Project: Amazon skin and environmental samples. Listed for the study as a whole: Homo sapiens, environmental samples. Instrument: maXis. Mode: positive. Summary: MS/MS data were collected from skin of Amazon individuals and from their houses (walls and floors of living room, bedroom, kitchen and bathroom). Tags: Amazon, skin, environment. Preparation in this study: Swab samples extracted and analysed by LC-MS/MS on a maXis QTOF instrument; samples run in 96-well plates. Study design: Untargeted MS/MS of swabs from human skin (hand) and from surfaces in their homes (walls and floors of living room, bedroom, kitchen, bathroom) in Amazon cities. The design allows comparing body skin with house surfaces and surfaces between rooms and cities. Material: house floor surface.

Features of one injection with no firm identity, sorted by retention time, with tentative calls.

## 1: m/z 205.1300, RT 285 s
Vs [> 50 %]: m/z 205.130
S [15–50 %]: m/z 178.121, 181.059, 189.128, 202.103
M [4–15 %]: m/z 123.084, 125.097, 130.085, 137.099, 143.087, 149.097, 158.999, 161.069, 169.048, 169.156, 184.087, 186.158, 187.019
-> Small ions: 125.097 C8H13O+.

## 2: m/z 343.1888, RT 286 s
Vs [> 50 %]: m/z 243.100 [C8H20O6P+], 343.191 [C14H32O7P+ (precursor)]
S [15–50 %]: m/z 101.096 [C6H13O+], 102.098, 143.011 [C2H8O5P+], 199.073 [C6H16O5P+], 244.104
M [4–15 %]: m/z 98.983, 201.167, 209.115, 225.084, 225.107, 289.178, 307.193, 308.192, 325.198, 327.221, 341.191
-> Ion C14H32O7P+, likely [M+H]+ of C14H31O7P; structure open.
Candidates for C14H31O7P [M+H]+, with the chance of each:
  bis(2-butoxyethyl) 2-hydroxyethyl phosphate, CCCCOCCOP(=O)(OCCO)OCCOCCCC: 38%
  2-butoxyethyl bis(2-ethoxyethyl) phosphate, CCCCOCCOP(=O)(OCCOCC)OCCOCC: 13%
  1-butoxyethyl bis(1-ethoxyethyl) phosphate, CCCCOC(C)OP(=O)(OC(C)OCC)OC(C)OCC: 4%
  other: 45%

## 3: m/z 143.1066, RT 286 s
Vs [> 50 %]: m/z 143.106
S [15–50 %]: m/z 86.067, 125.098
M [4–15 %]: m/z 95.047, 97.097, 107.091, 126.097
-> The ion is C8H15O2+. This scan alone may not settle the call.

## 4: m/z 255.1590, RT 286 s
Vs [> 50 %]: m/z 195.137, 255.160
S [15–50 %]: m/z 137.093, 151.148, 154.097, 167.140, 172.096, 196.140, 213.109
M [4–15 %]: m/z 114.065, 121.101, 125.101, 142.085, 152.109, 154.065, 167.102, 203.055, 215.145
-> Tentative composition C14H23O4+.

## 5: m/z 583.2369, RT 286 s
Vs [> 50 %]: m/z 583.236 [C26H40NaO13+ (precursor)]
S [15–50 %]: m/z 403.173 [C20H28NaO7+], 463.189, 523.213 [C24H36NaO11+ (C2H4O2 lost)]
M [4–15 %]: m/z 100.083, 107.050, 143.086 [C11H11+], 201.125 [C12H18NaO+], 207.103, 261.149 [C16H21O3+], 267.156 [C13H24NaO4+], 343.149 [C18H24NaO5+], 464.197, 465.239, 524.213, 580.352, 581.283, 581.354
-> Tentative composition C26H40NaO13+.

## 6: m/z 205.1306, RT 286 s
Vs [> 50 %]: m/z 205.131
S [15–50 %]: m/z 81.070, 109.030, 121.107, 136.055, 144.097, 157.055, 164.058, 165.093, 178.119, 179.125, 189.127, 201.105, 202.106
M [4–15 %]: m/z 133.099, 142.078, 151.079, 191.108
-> Tentative composition C10H18N2NaO+. This ion alone may not settle the call.

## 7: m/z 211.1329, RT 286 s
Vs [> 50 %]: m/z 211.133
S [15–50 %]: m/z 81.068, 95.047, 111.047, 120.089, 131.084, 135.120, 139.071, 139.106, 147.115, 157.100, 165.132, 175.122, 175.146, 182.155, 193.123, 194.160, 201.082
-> Tentative composition C12H19O3+. Much of the strong signal is not assigned to this ion.

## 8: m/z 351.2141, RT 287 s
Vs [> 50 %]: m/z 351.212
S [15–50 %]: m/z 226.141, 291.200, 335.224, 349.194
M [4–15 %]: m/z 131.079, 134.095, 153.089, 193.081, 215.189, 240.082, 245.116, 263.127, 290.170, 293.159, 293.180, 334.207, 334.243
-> Tentative composition C18H32NaO5+. This ion alone may not settle the call.

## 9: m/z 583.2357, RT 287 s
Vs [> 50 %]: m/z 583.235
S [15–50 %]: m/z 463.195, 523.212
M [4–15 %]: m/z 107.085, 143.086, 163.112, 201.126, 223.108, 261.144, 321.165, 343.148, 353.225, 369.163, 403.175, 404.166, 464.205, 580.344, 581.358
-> Mass differences fit C2H4O2 to 523.212. Small ions: 143.086 C11H11+, 107.085 C8H11+.

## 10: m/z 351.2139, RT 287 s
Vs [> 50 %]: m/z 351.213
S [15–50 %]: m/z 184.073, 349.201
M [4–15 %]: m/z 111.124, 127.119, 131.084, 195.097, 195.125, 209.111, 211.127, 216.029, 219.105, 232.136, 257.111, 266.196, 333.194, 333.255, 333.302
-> No confident match or formula.

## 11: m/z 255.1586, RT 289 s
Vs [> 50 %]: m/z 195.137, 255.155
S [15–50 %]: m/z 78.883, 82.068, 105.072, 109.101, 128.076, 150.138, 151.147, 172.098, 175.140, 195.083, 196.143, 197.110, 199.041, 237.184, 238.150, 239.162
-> Mass differences fit C2H4O2 to 195.137, C6H10O4 to 109.101. Small ions: 109.101 C8H13+.

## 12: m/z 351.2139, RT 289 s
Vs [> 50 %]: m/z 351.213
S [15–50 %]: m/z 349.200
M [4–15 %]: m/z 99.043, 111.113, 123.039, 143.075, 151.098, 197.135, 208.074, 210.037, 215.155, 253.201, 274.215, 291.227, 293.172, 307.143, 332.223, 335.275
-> Tentative composition C18H32NaO5+. This ion alone may not settle the call.

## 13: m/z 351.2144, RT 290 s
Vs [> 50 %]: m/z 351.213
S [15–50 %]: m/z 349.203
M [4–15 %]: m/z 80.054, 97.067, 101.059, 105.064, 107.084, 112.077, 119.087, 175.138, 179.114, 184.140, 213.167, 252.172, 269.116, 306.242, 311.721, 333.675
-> Tentative composition C18H32NaO5+. This ion alone may not settle the call.

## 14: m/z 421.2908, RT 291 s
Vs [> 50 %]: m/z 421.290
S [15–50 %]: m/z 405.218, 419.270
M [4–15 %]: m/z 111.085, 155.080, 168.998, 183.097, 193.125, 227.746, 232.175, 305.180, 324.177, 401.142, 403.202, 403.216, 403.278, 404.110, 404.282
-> Mass differences fit H2O to 403.278.

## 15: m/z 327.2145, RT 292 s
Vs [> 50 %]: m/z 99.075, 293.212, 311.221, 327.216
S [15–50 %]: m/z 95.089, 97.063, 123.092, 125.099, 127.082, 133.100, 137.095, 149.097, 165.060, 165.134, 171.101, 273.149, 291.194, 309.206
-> Tentative composition C18H31O5+. This scan alone may not settle the call. Much of the strong signal is not assigned to this ion.

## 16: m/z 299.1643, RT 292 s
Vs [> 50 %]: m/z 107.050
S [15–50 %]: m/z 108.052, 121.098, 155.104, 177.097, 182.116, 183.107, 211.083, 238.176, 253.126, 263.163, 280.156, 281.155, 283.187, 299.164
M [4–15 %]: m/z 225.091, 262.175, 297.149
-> The ion is C19H23O3+. Much of the strong signal is not assigned to this ion.

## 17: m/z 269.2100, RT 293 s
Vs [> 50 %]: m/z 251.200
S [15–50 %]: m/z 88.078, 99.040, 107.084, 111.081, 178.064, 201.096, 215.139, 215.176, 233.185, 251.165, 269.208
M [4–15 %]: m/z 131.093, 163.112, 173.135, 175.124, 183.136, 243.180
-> The ion is C16H29O3+. This scan alone may not settle the call. Much of the strong signal is not assigned to this ion.

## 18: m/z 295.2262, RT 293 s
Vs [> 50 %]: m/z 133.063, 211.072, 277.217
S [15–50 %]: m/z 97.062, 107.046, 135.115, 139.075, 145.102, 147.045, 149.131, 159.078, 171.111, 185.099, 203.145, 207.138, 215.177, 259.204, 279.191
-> Tentative composition C18H31O3+. Much of the strong signal is not assigned to this ion.

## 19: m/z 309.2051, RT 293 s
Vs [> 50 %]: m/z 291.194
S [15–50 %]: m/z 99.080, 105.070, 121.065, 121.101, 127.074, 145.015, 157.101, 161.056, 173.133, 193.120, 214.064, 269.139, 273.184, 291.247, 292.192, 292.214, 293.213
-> Mass differences fit H2O to 291.194, 2 H2O to 273.184. Small ions: 173.133 C13H17+, 121.101 C9H13+, 105.070 C8H9+.

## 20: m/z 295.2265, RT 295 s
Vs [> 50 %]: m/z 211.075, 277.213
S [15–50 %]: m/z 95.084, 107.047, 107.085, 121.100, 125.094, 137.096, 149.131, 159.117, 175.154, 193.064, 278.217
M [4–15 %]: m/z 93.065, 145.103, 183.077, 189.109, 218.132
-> Tentative composition C18H31O3+. Much of the strong signal is not assigned to this ion.

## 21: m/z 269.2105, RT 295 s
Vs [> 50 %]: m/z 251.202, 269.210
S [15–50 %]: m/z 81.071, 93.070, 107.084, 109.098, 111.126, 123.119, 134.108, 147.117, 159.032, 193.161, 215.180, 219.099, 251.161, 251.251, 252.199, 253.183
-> The ion is C16H29O3+. This scan alone may not settle the call. Much of the strong signal is not assigned to this ion.

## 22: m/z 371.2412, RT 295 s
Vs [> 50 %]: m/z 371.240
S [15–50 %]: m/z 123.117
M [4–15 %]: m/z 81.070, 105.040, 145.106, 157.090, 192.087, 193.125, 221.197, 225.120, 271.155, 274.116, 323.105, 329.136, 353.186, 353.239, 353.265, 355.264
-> Tentative composition C20H35O6+. This scan alone may not settle the call.

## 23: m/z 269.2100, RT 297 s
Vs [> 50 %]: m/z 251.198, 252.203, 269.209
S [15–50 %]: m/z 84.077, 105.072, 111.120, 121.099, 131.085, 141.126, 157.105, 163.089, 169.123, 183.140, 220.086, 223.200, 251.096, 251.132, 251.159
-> The ion is C16H29O3+. This scan alone may not settle the call. Much of the strong signal is not assigned to this ion.

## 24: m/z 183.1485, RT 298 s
Vs [> 50 %]: m/z 156.138 [C9H18NO+ (HCN lost)], 183.150 [C10H19N2O+ (precursor)]
S [15–50 %]: m/z 157.144, 165.089
M [4–15 %]: m/z 81.030, 81.066, 97.972, 122.106, 124.072, 125.061, 137.096 [C9H13O+ (CH6N2 lost)], 138.017, 139.080, 141.094, 141.964, 147.083, 148.992, 151.076
-> Ion C10H19N2O+, likely [M+H]+ of C10H18N2O; structure open. This scan alone may not settle the call.

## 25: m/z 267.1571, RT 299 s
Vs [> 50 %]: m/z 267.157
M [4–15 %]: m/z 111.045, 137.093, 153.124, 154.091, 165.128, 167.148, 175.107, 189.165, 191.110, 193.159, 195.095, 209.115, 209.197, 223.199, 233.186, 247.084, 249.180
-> Tentative composition C13H24NaO4+. This spectrum alone may not be enough to confirm it.
